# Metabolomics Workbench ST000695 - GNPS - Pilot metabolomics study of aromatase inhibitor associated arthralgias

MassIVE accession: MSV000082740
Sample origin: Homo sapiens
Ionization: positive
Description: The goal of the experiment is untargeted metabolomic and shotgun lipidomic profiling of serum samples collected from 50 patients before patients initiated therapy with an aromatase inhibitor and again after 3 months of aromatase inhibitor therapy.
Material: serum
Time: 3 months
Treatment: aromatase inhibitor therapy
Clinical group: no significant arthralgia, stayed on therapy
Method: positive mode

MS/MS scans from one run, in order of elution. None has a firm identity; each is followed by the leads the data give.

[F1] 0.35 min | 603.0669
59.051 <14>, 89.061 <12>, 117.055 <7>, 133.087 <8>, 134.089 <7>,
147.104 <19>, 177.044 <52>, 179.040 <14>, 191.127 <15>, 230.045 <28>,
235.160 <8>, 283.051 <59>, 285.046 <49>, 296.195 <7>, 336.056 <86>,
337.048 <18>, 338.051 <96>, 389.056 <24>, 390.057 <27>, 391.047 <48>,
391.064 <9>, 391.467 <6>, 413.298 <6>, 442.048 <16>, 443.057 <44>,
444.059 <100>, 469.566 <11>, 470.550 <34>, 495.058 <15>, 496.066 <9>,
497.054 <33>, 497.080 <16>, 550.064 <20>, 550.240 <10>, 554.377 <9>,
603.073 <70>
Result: Reads as inorganic or metal-containing ion. A better scan would help confirm this.

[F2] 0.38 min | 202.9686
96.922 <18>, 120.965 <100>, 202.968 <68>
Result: Likely salt cluster ion: C2H6O6PNa2+.

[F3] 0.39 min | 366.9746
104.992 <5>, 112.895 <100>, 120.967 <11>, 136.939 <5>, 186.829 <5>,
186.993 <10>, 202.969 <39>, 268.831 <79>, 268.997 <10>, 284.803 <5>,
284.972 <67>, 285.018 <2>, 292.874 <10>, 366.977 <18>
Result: Reads as inorganic or metal-containing ion.

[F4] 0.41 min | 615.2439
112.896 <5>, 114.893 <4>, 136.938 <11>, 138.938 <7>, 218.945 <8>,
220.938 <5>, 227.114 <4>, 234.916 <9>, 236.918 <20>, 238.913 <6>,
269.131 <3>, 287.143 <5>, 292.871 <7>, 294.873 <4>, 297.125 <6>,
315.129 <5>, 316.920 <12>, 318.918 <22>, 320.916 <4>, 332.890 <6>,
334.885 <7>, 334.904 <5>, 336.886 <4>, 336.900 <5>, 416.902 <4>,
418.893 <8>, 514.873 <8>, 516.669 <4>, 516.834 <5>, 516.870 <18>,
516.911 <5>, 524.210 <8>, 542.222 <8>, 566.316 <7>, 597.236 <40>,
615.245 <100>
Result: Ion formula C33H35N4O8+; adduct and structure open. A better scan would help confirm this.

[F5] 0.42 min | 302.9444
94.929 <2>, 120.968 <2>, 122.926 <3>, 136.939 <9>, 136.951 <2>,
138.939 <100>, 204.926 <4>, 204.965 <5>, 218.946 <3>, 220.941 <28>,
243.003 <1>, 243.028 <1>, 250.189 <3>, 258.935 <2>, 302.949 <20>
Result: Reads as inorganic or metal-containing ion.

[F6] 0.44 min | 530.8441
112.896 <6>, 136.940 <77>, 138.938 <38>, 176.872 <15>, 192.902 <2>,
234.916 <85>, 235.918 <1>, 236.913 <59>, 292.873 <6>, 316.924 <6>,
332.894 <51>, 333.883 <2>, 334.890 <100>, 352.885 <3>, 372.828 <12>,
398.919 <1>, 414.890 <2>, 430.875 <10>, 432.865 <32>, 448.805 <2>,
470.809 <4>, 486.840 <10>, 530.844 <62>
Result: Reads as inorganic or metal-containing ion.

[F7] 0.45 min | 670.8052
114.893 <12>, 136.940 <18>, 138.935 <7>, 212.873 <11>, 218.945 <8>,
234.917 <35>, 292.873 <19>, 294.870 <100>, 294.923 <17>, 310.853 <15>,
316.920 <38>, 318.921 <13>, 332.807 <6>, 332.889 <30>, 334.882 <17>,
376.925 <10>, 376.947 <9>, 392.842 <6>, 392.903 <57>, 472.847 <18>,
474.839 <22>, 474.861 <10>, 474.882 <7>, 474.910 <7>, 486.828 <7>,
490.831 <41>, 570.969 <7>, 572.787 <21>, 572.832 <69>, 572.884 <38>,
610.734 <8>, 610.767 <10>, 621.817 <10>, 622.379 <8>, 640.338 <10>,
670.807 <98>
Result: Reads as inorganic or metal-containing ion.

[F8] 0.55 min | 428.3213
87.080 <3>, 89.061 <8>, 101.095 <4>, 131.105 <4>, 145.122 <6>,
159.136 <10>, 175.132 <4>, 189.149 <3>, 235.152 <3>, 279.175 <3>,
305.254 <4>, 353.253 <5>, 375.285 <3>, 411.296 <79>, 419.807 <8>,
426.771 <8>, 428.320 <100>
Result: Best ion formula, uncertain: C20H46NO8+.
Peak assignments: 101.095 = C6H13O+; 145.122 = C8H17O2+; 175.132 = C9H19O3+; 189.149 = C10H21O3+; 353.253 = C17H37O7+; 411.296 = C20H43O8+; 428.320 = C20H46NO8+ (precursor)
Chance of each structure for C20H42O8 [M+NH4]+: 0.52 CCCCOCCOCCOCCOCCOCCOCCOCCOCC; 0.48 something else

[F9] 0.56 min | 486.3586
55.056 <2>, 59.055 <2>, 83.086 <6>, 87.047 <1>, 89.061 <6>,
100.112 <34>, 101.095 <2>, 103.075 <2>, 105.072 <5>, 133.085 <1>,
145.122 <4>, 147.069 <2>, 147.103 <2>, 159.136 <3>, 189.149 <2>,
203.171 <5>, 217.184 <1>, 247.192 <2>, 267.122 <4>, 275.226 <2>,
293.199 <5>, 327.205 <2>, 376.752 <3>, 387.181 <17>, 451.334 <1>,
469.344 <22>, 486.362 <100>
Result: Low-mass fragments fit 100.112 C6H14N+, 89.061 C4H9O2+, 83.086 C6H11+. No confident formula. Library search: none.

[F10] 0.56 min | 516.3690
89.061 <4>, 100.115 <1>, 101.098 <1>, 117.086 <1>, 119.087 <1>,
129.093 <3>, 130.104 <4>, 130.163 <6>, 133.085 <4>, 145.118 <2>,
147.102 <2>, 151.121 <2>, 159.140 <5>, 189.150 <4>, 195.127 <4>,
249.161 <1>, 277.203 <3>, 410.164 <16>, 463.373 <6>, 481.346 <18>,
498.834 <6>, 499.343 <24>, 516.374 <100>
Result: Neutral losses: NH3 to 499.343. Low-mass fragments fit 147.102 C7H15O3+, 89.061 C4H9O2+. No confident formula. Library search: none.

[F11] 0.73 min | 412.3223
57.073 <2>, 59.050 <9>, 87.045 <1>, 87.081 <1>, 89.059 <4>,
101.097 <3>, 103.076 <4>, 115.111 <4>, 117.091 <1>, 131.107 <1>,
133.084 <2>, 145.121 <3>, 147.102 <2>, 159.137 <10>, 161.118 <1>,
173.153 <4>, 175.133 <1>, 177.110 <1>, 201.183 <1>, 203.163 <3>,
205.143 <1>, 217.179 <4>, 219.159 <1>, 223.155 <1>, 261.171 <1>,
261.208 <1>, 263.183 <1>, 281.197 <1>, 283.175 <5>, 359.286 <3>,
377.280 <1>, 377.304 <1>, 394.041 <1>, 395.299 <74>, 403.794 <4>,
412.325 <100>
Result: Low-mass fragments fit 103.076 C5H11O2+. Candidate ion formulas, none certain: C24H46NO2S+, score 0.16. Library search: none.

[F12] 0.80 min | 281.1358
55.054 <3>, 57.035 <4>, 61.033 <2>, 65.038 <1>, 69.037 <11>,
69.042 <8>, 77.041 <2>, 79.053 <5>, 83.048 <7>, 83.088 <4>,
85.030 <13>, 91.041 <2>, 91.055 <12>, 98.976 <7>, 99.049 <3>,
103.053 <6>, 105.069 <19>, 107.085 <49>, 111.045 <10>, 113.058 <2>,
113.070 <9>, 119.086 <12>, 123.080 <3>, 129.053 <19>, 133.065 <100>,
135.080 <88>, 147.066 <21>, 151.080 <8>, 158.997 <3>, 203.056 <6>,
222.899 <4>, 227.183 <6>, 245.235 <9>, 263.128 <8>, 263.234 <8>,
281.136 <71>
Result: Candidate ion formulas, none certain: C15H21O5+, score 0.64. If right, neutral C15H20O5, [M+H]+. Assuming C15H21O5+: peaks explained: 263.128 C15H19O4+, 147.066 C6H11O4+, 135.080 C9H11O+, 133.065 C9H9O+, 119.086 C9H11+, 111.045 C6H7O2+, 107.085 C8H11+, 105.069 C8H9+, 91.055 C7H7+, 83.048 C5H7O+, 79.053 C6H7+. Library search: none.

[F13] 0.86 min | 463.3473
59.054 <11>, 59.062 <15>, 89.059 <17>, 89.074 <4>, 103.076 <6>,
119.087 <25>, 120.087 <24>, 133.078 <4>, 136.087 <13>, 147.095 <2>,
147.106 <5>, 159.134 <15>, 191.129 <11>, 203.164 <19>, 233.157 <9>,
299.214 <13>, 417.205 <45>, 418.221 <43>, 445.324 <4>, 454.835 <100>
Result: Low-mass fragments fit 103.076 C5H11O2+, 89.059 C4H9O2+. No confident formula. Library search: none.

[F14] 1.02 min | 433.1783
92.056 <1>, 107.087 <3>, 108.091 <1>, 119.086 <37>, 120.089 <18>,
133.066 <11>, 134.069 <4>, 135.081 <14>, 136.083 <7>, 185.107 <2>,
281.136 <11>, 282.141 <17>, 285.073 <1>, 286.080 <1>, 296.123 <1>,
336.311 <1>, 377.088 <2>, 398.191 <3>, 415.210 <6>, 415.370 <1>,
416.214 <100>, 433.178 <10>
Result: Low-mass fragments fit 135.081 C9H11O+, 119.086 C9H11+. No confident formula. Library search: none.

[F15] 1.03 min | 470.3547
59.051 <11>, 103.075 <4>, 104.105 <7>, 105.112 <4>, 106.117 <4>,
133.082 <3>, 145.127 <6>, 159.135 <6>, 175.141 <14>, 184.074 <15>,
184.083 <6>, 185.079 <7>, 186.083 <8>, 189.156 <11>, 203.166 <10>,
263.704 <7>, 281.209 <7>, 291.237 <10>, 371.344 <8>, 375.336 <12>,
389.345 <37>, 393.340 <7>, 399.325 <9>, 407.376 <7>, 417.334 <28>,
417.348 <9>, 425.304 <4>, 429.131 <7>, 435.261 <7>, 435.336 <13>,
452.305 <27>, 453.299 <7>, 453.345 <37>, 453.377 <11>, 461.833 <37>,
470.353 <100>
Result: No confident formula. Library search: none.

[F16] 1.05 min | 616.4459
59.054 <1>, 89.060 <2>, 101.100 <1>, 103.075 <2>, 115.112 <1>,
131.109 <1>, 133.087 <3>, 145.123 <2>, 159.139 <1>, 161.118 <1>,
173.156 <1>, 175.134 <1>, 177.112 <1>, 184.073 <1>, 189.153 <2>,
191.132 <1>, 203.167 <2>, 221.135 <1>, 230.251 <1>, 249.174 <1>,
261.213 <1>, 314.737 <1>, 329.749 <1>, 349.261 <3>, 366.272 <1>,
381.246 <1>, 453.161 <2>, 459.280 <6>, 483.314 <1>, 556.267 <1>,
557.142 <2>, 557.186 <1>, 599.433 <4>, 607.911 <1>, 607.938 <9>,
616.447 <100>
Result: Low-mass fragments fit 161.118 C8H17O3+, 145.123 C8H17O2+, 89.060 C4H9O2+. No confident formula. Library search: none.
